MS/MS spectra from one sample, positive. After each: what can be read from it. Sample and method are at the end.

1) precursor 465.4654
95.0852,23% C7H11+;
97.1009,17% C7H13+;
103.0751,4% C5H11O2+;
109.1010,17% C8H13+;
111.0802,2%;
111.1167,11% C8H15+;
121.1010,4% C9H13+;
123.1167,10% C9H15+;
125.0961,4% C8H13O+;
125.1324,5% C9H17+;
135.1169,6% C10H15+;
137.1324,6% C10H17+;
139.1117,6% C9H15O+;
149.1324,6% C11H17+;
151.1481,3%;
153.1274,6% C10H17O+;
163.1480,6% C12H19+;
167.1431,4% C11H19O+;
177.1637,4% C13H21+;
181.1586,3% C12H21O+;
191.1796,2%;
195.1742,3% C13H23O+;
209.1899,3%;
229.2161,2%;
243.2320,3% C15H31O2+;
257.2476,3%;
271.2628,3% C17H35O2+;
285.2787,2%;
299.2944,2%;
313.3100,2%;
375.3981,2%;
391.3937,4% C27H51O+;
393.4094,3% C27H53O+;
411.4195,71% C27H55O2+;
412.4226,11%;
465.4661,100% C31H61O2+ precursor
-> Tentative composition C31H61O2+. This ion alone may not settle the call. Confidence 0.87. Retention time: 3766 s.

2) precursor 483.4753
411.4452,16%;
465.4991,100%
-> Ion formula C31H63O3+; adduct and structure open. This scan alone may not settle the call. Much of the strong signal is not assigned to this ion. Retention time: 3768 s.

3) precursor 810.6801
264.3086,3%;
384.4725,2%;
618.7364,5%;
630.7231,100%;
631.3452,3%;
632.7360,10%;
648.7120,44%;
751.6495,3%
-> Tentative composition C48H92NO8+. Much of the strong signal is not assigned to this ion. Retention time: 3770 s.

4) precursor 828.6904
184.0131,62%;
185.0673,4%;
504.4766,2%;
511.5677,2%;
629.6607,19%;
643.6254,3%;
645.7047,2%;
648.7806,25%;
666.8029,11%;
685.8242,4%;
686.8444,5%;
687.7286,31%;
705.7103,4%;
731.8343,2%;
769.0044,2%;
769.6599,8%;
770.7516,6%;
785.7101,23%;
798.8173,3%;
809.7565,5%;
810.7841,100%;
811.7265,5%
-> Tentative composition C48H94NO9+. This scan alone may not settle the call. Much of the strong signal is not assigned to this ion. Retention time: 3770 s.

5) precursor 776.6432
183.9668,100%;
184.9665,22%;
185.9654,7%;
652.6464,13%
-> Tentative composition C44H89NO7P+. The selected precursor is its M+2 isotope peak. Retention time: 3771 s.

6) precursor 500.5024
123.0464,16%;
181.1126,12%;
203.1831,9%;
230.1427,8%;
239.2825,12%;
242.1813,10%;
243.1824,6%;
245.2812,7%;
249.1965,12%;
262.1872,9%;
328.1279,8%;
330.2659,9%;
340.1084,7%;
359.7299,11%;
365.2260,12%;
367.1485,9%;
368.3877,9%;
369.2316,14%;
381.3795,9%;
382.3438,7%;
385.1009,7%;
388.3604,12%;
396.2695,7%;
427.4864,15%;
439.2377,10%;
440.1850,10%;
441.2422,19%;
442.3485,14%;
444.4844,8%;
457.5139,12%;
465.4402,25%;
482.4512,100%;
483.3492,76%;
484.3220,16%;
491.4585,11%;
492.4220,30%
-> Tentative composition C31H66NO3+. This scan alone may not settle the call. Retention time: 3772 s.

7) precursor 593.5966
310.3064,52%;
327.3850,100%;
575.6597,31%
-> Tentative composition C38H77N2O2+. This scan alone may not settle the call. Retention time: 3773 s.

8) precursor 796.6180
124.9996,2%;
146.9816,66% C2H5NaO4P+;
184.0731,94%;
185.0767,2%;
264.2682,3%;
337.2743,3%;
591.5703,53%;
613.5530,28%;
655.5632,2%;
736.5319,3%;
737.5447,100% C41H79NaO7P+;
796.6160,9% C44H88NNaO7P+ precursor
-> Tentative composition C44H88NNaO7P+. Likely class: Glycerophospholipids. Confidence 0.80. Retention time: 3773 s.

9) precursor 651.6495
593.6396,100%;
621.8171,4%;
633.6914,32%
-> Likely inorganic or metal-containing ion. Confidence 0.65. Retention time: 3776 s.

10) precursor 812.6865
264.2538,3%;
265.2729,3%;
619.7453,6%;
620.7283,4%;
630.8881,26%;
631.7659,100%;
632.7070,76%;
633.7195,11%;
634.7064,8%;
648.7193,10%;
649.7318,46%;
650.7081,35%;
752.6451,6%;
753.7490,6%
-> Tentative composition C48H95NO6P+. This ion alone may not settle the call. Much of the strong signal is not assigned to this ion. Retention time: 3776 s.

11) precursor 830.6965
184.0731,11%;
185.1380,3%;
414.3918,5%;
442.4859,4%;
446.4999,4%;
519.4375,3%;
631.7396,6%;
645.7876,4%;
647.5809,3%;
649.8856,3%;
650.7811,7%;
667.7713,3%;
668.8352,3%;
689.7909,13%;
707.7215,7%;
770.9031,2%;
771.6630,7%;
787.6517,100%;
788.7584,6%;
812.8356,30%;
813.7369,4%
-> Tentative composition C48H97NO7P+. Retention time: 3777 s.

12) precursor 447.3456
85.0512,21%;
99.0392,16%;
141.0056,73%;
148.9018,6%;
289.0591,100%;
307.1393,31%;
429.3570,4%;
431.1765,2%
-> Tentative composition C28H47O4+. This scan alone may not settle the call. Much of the strong signal is not assigned to this ion. Retention time: 3780 s.

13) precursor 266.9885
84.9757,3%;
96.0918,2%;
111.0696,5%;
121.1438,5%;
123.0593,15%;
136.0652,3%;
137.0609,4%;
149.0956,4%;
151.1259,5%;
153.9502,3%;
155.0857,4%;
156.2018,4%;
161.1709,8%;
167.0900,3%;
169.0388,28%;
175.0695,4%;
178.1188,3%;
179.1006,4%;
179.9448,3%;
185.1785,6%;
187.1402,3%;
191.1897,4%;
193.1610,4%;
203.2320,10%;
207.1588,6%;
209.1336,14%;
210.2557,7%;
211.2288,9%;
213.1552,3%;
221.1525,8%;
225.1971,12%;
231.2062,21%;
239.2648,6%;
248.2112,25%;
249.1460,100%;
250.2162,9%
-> Likely inorganic or metal-containing ion. This scan alone may not settle the call. Confidence 0.78. Retention time: 3790 s.

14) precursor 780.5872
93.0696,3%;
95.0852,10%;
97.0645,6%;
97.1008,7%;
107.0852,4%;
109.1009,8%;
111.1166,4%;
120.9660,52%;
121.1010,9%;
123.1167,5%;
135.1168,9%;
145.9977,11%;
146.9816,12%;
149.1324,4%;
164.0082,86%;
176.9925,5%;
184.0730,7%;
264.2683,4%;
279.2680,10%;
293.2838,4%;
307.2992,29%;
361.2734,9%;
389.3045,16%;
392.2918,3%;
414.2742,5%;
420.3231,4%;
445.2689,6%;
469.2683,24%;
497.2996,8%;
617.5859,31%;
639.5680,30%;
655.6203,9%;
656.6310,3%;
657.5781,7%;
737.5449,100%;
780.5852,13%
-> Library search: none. Formula: undetermined. Losses from the precursor: C2H8NO4P to 639.5680. By mass alone: 135.1168 C10H15+, 121.1010 C9H13+, 109.1009 C8H13+, 97.1008 C7H13+, 97.0645 C6H9O+, 95.0852 C7H11+. Retention time: 3794 s.

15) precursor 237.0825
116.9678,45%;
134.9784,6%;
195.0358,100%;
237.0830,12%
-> Probably not a sample metabolite as such: calcium adduct ion, CaC8H21O3S+. Confidence 0.93. Retention time: 3797 s.

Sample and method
Sample origin: Homo sapiens
Mass spectrometer: LTQ Orbitrap Velos
Material: Calu-3 2B4 cells
Method: lipidomics, positive mode
Time: 3 hours
Treatment: MERS-CoV expressing RFP infection
Project: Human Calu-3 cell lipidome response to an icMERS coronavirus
